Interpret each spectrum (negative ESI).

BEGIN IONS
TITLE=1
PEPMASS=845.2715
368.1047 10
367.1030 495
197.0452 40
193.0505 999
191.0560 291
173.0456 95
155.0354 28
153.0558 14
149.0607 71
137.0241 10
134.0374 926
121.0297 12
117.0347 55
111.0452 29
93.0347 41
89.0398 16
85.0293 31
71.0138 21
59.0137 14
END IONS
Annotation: Best ion formula, uncertain: C37H49O22-. Energy setting: 27.5.
Annotated peaks: 367.1030: C17H19O9- | 197.0452: C9H9O5- | 193.0505: C10H9O4- | 191.0560: C7H11O6- | 173.0456: C7H9O5- | 149.0607: C9H9O2- | 134.0374: C8H6O2-• | 117.0347: C8H5O- | 93.0347: C6H5O-

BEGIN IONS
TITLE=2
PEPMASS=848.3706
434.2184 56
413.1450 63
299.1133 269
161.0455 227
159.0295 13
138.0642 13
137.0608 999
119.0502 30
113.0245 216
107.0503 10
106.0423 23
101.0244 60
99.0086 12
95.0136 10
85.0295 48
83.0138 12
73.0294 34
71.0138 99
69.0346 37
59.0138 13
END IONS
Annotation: Low-mass fragments fit 161.0455 C6H9O5-, 113.0245 C5H5O3-, 101.0244 C4H5O3-, 71.0138 C3H3O2-. Often a marker: 161.0455 (hexose fragment), 113.0245 (hexuronic acid or hexose fragment); isomers are possible. Energy setting: 27.5.

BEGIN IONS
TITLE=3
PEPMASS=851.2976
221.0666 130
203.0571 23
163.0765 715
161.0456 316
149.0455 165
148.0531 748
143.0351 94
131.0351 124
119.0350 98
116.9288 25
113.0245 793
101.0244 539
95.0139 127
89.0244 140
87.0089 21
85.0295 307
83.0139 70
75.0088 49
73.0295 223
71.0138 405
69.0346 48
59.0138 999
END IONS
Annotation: Best ion formula, uncertain: C40H51O20-. Energy setting: 27.5.
Annotated peaks: 221.0666: C8H13O7- | 163.0765: C10H11O2- | 161.0456: C6H9O5- | 149.0455: C5H9O5- | 148.0531: C9H8O2-• | 143.0351: C6H7O4- | 131.0351: C5H7O4- | 119.0350: C4H7O4- | 113.0245: C5H5O3- | 101.0244: C4H5O3- | 95.0139: C5H3O2- | 89.0244: C3H5O3- | 85.0295: C4H5O2- | 83.0139: C4H3O2- | 75.0088: C2H3O3- | 73.0295: C3H5O2- | 71.0138: C3H3O2- | 69.0346: C4H5O- | 59.0138: C2H3O2-

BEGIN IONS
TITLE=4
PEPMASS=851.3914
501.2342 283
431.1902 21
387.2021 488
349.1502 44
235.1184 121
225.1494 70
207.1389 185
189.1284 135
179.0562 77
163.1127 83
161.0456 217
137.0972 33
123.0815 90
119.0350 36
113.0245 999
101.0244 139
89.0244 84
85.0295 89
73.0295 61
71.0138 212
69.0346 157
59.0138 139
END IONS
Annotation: Best ion formula, uncertain: C39H63O20-. Energy setting: 27.5.
Annotated peaks: 501.2342: C24H37O11- | 387.2021: C19H31O8- | 349.1502: C15H25O9- | 235.1184: C10H19O6- | 225.1494: C13H21O3- | 207.1389: C13H19O2- | 189.1284: C13H17O- | 179.0562: C6H11O6- | 163.1127: C11H15O- | 161.0456: C6H9O5- | 123.0815: C8H11O- | 113.0245: C5H5O3- | 101.0244: C4H5O3- | 89.0244: C3H5O3- | 85.0295: C4H5O2- | 73.0295: C3H5O2- | 71.0138: C3H3O2- | 69.0346: C4H5O- | 59.0138: C2H3O2-

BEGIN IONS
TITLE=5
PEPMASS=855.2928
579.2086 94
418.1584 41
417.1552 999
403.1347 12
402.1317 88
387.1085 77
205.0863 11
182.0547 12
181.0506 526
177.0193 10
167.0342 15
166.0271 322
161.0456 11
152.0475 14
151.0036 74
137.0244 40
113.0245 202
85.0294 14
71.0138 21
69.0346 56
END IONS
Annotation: Likely formula C39H54O22 ([M-H-H2O]-, ion C39H51O21-). Energy setting: 27.5.
Annotated peaks: 579.2086: C28H35O13- | 417.1552: C22H25O8- | 387.1085: C20H19O8- | 181.0506: C9H9O4- | 166.0271: C8H6O4-• | 137.0244: C7H5O3- | 113.0245: C5H5O3- | 69.0346: C4H5O-

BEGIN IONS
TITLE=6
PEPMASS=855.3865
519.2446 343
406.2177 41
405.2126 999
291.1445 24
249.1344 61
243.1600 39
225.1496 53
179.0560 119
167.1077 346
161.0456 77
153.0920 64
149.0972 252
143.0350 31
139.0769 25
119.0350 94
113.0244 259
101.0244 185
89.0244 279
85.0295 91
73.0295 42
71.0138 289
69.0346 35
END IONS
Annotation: Low-mass fragments fit 161.0456 C6H9O5-, 149.0972 C10H13O-, 119.0350 C4H7O4-, 113.0244 C5H5O3-, 101.0244 C4H5O3-, 89.0244 C3H5O3-, 85.0295 C4H5O2-, 71.0138 C3H3O2-. Often a marker: 113.0244 (hexuronic acid or hexose fragment), 89.0244 (lactate); isomers are possible. Energy setting: 27.5.

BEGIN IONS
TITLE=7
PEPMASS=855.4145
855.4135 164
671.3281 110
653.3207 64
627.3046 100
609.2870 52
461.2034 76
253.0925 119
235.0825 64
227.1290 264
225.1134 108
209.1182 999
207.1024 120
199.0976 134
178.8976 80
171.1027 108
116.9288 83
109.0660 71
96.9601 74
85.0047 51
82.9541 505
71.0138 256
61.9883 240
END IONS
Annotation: Low-mass fragments fit 171.1027 C9H15O3-, 109.0660 C7H9O-, 71.0138 C3H3O2-. Energy setting: 27.5.

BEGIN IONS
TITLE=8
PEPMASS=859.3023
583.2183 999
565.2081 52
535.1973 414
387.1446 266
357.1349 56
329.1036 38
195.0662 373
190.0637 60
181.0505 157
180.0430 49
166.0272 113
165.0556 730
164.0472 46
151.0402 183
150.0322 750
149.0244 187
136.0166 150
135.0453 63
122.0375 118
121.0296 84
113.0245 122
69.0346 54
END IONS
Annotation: Likely formula C41H50O17 ([M+HCOO]-, ion C42H51O19-). Energy setting: 27.5.
Annotated peaks: 583.2183: C31H35O11- | 565.2081: C31H33O10- | 535.1973: C30H31O9- | 387.1446: C21H23O7- | 357.1349: C20H21O6- | 195.0662: C10H11O4- | 181.0505: C9H9O4- | 166.0272: C8H6O4-• | 165.0556: C9H9O3- | 151.0402: C8H7O3- | 150.0322: C8H6O3-• | 149.0244: C8H5O3- | 136.0166: C7H4O3-• | 135.0453: C8H7O2- | 122.0375: C7H6O2-• | 121.0296: C7H5O2- | 113.0245: C5H5O3- | 69.0346: C4H5O-

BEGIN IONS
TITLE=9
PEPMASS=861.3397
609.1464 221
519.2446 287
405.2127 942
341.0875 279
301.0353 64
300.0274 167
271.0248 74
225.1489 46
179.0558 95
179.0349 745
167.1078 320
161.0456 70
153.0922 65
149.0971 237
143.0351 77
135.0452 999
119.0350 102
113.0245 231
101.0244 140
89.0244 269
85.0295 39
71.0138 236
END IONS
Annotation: Best ion formula, uncertain: C39H57O21-. Energy setting: 27.5.
Annotated peaks: 519.2446: C24H39O12- | 405.2127: C19H33O9- | 341.0875: C15H17O9- | 301.0353: C15H9O7- | 300.0274: C15H8O7-• | 225.1489: C13H21O3- | 179.0558: C6H11O6- | 179.0349: C9H7O4- | 167.1078: C10H15O2- | 161.0456: C6H9O5- | 153.0922: C9H13O2- | 149.0971: C10H13O- | 143.0351: C6H7O4- | 135.0452: C8H7O2- | 119.0350: C4H7O4- | 113.0245: C5H5O3- | 101.0244: C4H5O3- | 89.0244: C3H5O3- | 71.0138: C3H3O2-

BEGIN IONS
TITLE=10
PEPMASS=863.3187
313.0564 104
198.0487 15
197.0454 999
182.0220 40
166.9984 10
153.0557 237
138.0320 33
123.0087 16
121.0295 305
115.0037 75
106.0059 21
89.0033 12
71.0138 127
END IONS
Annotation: Best ion formula, uncertain: C38H55O22-. Likely class: Tannins. Energy setting: 27.5.
Annotated peaks: 313.0564: C13H13O9- | 197.0454: C9H9O5- | 153.0557: C8H9O3- | 121.0295: C7H5O2- | 115.0037: C4H3O4- | 71.0138: C3H3O2-

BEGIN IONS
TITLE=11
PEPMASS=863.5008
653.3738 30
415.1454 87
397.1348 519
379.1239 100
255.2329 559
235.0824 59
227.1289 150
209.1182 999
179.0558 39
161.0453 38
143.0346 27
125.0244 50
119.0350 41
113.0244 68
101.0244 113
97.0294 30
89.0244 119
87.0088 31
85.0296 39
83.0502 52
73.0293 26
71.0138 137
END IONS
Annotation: Best ion formula, uncertain: C43H75O17-. Energy setting: 27.5.
Annotated peaks: 415.1454: C15H27O13- | 397.1348: C15H25O12- | 379.1239: C15H23O11- | 255.2329: C16H31O2- | 235.0824: C9H15O7- | 227.1289: C12H19O4- | 209.1182: C12H17O3- | 125.0244: C6H5O3- | 119.0350: C4H7O4- | 113.0244: C5H5O3- | 101.0244: C4H5O3- | 89.0244: C3H5O3- | 83.0502: C5H7O- | 71.0138: C3H3O2-

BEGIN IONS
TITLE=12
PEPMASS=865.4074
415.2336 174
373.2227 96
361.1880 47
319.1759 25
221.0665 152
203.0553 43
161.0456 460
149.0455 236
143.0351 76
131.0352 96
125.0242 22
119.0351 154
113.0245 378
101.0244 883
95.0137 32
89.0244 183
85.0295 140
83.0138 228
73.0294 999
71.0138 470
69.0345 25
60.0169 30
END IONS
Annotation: Best ion formula, uncertain: C40H65O20-. Energy setting: 27.5.
Annotated peaks: 415.2336: C21H35O8- | 373.2227: C19H33O7- | 361.1880: C17H29O8- | 221.0665: C8H13O7- | 203.0553: C8H11O6- | 161.0456: C6H9O5- | 149.0455: C5H9O5- | 143.0351: C6H7O4- | 131.0352: C5H7O4- | 119.0351: C4H7O4- | 113.0245: C5H5O3- | 101.0244: C4H5O3- | 89.0244: C3H5O3- | 85.0295: C4H5O2- | 83.0138: C4H3O2- | 73.0294: C3H5O2- | 71.0138: C3H3O2-

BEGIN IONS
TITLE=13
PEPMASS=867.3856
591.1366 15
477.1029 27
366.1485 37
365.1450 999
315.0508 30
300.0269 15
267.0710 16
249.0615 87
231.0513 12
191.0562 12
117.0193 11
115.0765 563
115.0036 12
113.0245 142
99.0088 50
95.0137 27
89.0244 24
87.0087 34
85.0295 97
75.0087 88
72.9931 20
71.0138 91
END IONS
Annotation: Low-mass fragments fit 115.0765 C6H11O2-, 113.0245 C5H5O3-, 85.0295 C4H5O2-, 75.0087 C2H3O3-, 71.0138 C3H3O2-. Energy setting: 27.5.

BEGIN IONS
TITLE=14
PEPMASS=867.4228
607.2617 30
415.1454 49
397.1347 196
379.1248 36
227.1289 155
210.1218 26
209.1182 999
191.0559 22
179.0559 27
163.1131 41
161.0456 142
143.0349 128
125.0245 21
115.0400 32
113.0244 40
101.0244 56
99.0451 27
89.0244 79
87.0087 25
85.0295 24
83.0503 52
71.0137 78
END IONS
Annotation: Low-mass fragments fit 161.0456 C6H9O5-, 143.0349 C6H7O4-, 101.0244 C4H5O3-, 89.0244 C3H5O3-, 83.0503 C5H7O-, 71.0137 C3H3O2-. Energy setting: 27.5.

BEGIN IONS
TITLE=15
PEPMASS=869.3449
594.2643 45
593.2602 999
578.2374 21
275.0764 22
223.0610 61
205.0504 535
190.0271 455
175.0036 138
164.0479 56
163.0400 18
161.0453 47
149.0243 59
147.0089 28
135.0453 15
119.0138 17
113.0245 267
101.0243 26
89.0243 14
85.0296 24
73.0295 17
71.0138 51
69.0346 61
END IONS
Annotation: Low-mass fragments fit 113.0245 C5H5O3-, 71.0138 C3H3O2-, 69.0346 C4H5O-. Often a marker: 113.0245 (hexuronic acid or hexose fragment); isomers are possible. Energy setting: 27.5.

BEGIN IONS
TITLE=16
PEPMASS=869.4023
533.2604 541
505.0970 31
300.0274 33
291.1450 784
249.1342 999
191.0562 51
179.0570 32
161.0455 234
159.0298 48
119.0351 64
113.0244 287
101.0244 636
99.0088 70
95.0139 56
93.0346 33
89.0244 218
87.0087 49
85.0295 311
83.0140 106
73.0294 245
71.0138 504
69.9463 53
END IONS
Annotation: Best ion formula, uncertain: C39H65O21-. Energy setting: 27.5.
Annotated peaks: 533.2604: C25H41O12- | 291.1450: C13H23O7- | 249.1342: C11H21O6- | 191.0562: C7H11O6- | 161.0455: C6H9O5- | 159.0298: C6H7O5- | 119.0351: C4H7O4- | 113.0244: C5H5O3- | 101.0244: C4H5O3- | 99.0088: C4H3O3- | 95.0139: C5H3O2- | 89.0244: C3H5O3- | 87.0087: C3H3O3- | 85.0295: C4H5O2- | 83.0140: C4H3O2- | 73.0294: C3H5O2- | 71.0138: C3H3O2-

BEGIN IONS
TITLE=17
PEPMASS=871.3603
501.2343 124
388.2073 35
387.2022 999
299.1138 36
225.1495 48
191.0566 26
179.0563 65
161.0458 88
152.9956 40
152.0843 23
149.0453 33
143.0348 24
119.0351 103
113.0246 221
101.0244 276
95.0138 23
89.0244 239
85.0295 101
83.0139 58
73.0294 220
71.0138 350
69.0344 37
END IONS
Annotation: Best ion formula, uncertain: C41H59O20-. Energy setting: 27.5.
Annotated peaks: 501.2343: C24H37O11- | 387.2022: C19H31O8- | 225.1495: C13H21O3- | 179.0563: C6H11O6- | 161.0458: C6H9O5- | 119.0351: C4H7O4- | 113.0246: C5H5O3- | 101.0244: C4H5O3- | 89.0244: C3H5O3- | 85.0295: C4H5O2- | 83.0139: C4H3O2- | 73.0294: C3H5O2- | 71.0138: C3H3O2-

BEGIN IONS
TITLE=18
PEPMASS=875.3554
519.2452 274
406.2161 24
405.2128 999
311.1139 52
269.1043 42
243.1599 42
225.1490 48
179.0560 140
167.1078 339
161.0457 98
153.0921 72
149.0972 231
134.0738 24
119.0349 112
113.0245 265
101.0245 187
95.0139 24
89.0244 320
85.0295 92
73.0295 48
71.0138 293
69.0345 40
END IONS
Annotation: Best ion formula, uncertain: C40H59O21-. Energy setting: 27.5.
Annotated peaks: 519.2452: C24H39O12- | 405.2128: C19H33O9- | 311.1139: C15H19O7- | 243.1599: C13H23O4- | 225.1490: C13H21O3- | 179.0560: C6H11O6- | 167.1078: C10H15O2- | 161.0457: C6H9O5- | 153.0921: C9H13O2- | 149.0972: C10H13O- | 119.0349: C4H7O4- | 113.0245: C5H5O3- | 101.0245: C4H5O3- | 89.0244: C3H5O3- | 85.0295: C4H5O2- | 73.0295: C3H5O2- | 71.0138: C3H3O2- | 69.0345: C4H5O-

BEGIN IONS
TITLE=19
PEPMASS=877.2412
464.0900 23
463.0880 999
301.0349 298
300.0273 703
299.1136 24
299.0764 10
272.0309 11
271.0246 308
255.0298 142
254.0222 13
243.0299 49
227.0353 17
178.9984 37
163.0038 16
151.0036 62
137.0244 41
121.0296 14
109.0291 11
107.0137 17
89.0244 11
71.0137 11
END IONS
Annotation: Best ion formula, uncertain: C40H45O22-. Energy setting: 27.5.
Annotated peaks: 463.0880: C21H19O12- | 301.0349: C15H9O7- | 300.0273: C15H8O7-• | 243.0299: C13H7O5- | 137.0244: C7H5O3-

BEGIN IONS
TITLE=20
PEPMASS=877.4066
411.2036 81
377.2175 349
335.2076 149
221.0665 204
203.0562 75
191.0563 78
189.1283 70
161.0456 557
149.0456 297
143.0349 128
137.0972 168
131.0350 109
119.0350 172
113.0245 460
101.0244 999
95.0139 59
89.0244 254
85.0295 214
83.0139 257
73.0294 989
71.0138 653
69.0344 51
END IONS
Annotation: Likely formula C40H64O18 ([M+HCOO]-, ion C41H65O20-). Energy setting: 27.5.
Annotated peaks: 411.2036: C21H31O8- | 377.2175: C18H33O8- | 335.2076: C16H31O7- | 221.0665: C8H13O7- | 203.0562: C8H11O6- | 191.0563: C7H11O6- | 189.1283: C13H17O- | 161.0456: C6H9O5- | 149.0456: C5H9O5- | 143.0349: C6H7O4- | 137.0972: C9H13O- | 131.0350: C5H7O4- | 119.0350: C4H7O4- | 113.0245: C5H5O3- | 101.0244: C4H5O3- | 95.0139: C5H3O2- | 89.0244: C3H5O3- | 85.0295: C4H5O2- | 83.0139: C4H3O2- | 73.0294: C3H5O2- | 71.0138: C3H3O2- | 69.0344: C4H5O-

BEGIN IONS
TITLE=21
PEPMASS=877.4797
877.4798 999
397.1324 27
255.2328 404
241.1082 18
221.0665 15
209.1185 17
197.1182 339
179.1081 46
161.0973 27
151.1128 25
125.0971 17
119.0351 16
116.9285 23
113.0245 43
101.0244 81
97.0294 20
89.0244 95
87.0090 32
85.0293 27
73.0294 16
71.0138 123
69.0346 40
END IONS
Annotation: Best ion formula, uncertain: C43H73O18-. Energy setting: 27.5.
Annotated peaks: 877.4798: precursor | 255.2328: C16H31O2- | 241.1082: C12H17O5- | 209.1185: C12H17O3- | 197.1182: C11H17O3- | 179.1081: C11H15O2- | 161.0973: C11H13O- | 151.1128: C10H15O- | 125.0971: C8H13O- | 113.0245: C5H5O3- | 101.0244: C4H5O3- | 97.0294: C5H5O2- | 89.0244: C3H5O3- | 87.0090: C3H3O3- | 85.0293: C4H5O2- | 71.0138: C3H3O2- | 69.0346: C4H5O-

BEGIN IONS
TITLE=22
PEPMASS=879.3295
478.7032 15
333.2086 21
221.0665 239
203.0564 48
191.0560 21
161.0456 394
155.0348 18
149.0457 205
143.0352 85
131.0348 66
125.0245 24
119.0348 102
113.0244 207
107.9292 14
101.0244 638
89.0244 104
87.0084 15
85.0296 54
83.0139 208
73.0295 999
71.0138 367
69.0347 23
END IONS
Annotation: Best ion formula, uncertain: C42H55O20-. Energy setting: 27.5.
Annotated peaks: 221.0665: C8H13O7- | 203.0564: C8H11O6- | 161.0456: C6H9O5- | 149.0457: C5H9O5- | 143.0352: C6H7O4- | 131.0348: C5H7O4- | 119.0348: C4H7O4- | 113.0244: C5H5O3- | 101.0244: C4H5O3- | 89.0244: C3H5O3- | 85.0296: C4H5O2- | 83.0139: C4H3O2- | 73.0295: C3H5O2- | 71.0138: C3H3O2-

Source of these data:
Species named by the depositors: Stemona japonica
Acquired on: Q Exactive
Study: Reference metabolome of Stemona japonica, several tissues, redundant spectra removed
